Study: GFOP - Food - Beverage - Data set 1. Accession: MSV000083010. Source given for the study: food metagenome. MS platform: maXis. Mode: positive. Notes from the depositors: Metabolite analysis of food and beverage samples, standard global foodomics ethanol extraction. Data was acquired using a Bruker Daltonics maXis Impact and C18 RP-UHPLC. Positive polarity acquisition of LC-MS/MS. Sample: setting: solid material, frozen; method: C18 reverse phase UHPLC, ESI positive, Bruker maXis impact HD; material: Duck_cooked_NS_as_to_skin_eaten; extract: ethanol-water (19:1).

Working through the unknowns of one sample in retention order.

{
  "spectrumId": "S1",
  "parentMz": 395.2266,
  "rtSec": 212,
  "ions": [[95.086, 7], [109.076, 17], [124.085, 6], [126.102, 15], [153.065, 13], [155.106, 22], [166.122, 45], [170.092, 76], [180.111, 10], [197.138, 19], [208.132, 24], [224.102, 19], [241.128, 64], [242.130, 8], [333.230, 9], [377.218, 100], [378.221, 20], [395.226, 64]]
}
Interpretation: Ion formula probably C17H32N4NaO5+. Another ion of the same compound would help confirm this. (p = 0.59)

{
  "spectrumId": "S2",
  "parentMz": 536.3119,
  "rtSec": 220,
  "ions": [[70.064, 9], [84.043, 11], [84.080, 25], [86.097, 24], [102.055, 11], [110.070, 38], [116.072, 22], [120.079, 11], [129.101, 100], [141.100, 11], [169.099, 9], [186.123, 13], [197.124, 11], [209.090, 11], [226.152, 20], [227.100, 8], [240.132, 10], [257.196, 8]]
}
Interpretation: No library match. No formula scored well. By mass alone: 102.055 C4H8NO2+, 84.080 C5H10N+, 70.064 C4H8N+.

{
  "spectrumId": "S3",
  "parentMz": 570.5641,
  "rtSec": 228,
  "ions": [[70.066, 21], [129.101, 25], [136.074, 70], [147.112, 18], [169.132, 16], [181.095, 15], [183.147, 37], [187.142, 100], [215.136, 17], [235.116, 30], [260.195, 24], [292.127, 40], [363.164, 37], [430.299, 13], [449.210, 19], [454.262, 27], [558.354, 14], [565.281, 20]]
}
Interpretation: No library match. No formula scored well. By mass alone: 147.112 C6H15N2O2+.
